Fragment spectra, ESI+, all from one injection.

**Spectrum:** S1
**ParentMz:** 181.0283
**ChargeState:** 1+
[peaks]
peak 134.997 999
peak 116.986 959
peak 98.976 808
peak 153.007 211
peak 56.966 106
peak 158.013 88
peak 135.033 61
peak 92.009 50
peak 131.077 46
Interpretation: Reads as calcium adduct ion (CaC6H9N2O2+). (p = 0.89). tR 1.4 min.

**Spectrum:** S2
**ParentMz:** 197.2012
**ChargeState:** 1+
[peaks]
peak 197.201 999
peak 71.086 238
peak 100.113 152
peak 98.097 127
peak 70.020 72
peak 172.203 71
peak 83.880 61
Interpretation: Best ion formula, uncertain: C12H25N2+. (p = 0.81). tR 1.4 min.
Fragment ions: 71.086: C5H11+ (C7H14N2 lost) | 98.097: C6H12N+ (C6H13N lost) | 100.113: C6H14N+ (C6H11N lost) | 197.201: C12H25N2+ precursor

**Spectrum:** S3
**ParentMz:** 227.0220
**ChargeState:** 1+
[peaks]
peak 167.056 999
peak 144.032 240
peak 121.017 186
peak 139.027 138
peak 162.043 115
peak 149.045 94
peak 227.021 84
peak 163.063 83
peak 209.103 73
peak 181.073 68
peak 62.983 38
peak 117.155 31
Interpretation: Likely siloxane background ion. (p = 0.95). tR 1.4 min.

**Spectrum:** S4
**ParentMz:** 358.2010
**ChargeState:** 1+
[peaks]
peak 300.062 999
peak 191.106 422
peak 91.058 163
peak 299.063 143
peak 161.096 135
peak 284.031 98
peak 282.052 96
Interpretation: Best ion formula, uncertain: C21H28NO4+. Much of the strong signal is not assigned to this ion. tR 1.4 min.

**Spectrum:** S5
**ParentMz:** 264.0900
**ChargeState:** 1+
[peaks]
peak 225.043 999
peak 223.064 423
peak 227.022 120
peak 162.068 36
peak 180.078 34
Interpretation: Likely siloxane background ion. (p = 0.95). tR 1.4 min.

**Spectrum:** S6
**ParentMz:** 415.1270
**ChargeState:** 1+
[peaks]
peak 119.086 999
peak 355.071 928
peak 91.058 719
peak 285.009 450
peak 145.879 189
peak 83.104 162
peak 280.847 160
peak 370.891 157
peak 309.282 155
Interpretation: Likely siloxane background ion. (p = 0.95). tR 1.4 min.

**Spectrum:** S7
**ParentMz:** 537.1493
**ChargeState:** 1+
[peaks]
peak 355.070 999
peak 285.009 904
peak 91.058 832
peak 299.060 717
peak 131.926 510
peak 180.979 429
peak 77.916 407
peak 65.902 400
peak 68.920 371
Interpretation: Likely siloxane background ion. (p = 0.95). tR 1.4 min.

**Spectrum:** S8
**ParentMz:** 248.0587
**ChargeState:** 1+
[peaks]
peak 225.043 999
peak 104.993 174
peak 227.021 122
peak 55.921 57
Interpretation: Likely siloxane background ion. (p = 0.95). tR 1.5 min.

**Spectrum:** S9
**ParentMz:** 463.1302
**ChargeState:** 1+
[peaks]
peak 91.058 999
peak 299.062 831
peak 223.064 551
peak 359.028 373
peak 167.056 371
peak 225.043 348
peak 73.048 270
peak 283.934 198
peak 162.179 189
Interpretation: Best ion formula, uncertain: C23H22F3N2O3S+. Likely class: Organooxygen compounds. (p = 0.90). tR 1.5 min.
Fragment ions: 91.058: C4H11S+

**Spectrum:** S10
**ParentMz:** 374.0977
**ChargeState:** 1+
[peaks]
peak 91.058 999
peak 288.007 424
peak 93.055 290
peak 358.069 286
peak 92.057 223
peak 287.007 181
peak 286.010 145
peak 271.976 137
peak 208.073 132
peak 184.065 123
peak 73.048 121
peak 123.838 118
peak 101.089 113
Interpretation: Formula candidates: C15H18F2N3O4S+, score 0.67. If right, neutral C15H17F2N3O4S, [M+H]+. Under C15H18F2N3O4S+: main product ions: 358.069 C14H14F2N3O4S+, 286.010 C10H6F2N3O3S+, 184.065 C5H14NO4S+, 93.055 C3H9O3+, 91.058 C4H11S+. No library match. tR 1.5 min.

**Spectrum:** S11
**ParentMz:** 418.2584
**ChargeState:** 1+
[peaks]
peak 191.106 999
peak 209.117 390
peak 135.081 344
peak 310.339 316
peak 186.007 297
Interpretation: Ion C24H36NO5+, likely [M+NH4]+ of C24H32O5; structure open. This scan alone may not settle the call. (p = 0.75). tR 1.5 min.
Fragment ions: 135.081: C9H11O+ | 191.106: C12H15O2+ | 209.117: C12H17O3+
Possible structures for C24H32O5 [M+NH4]+ (probability): 35% CCCOCC(O)COc1ccc(C(C)(C)c2ccc(OCC3CO3)cc2)cc1 | 65% something else

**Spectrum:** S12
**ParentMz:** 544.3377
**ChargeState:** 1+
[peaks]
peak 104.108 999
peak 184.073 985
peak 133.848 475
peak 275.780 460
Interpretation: Best ion formula, uncertain: C26H52NNaO7P+. (p = 0.74). tR 1.5 min.
Fragment ions: 104.108: C5H14NO+

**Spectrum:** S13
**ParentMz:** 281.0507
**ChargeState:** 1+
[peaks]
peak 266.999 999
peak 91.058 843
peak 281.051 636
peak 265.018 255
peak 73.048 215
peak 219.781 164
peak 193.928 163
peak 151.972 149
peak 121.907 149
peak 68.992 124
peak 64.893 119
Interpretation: Likely siloxane background ion. (p = 0.95). tR 1.5 min.

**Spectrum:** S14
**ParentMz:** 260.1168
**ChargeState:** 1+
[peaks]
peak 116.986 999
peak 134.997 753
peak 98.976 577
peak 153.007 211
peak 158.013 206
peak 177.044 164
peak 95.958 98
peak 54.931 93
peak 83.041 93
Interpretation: Reads as calcium adduct ion (CaC10H22NO4+). (p = 0.93). tR 1.5 min.

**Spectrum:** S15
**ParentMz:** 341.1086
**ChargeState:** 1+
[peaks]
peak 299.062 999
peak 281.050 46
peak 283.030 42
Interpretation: Likely siloxane background ion. (p = 0.95). tR 1.5 min.

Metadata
Organism: Homo sapiens
Instrument: Thermo Scientific Q Exactive Orbitrap
Study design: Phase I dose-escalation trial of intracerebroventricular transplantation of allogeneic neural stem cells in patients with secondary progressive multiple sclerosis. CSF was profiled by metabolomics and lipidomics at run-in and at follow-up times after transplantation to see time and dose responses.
Run details: method: lipidomics positive mode; material: cerebrospinal fluid; clinical group: secondary progressive multiple sclerosis; treatment: intracerebroventricular transplantation of allogeneic neural stem cells; time: run-in end (before transplantation)
Study: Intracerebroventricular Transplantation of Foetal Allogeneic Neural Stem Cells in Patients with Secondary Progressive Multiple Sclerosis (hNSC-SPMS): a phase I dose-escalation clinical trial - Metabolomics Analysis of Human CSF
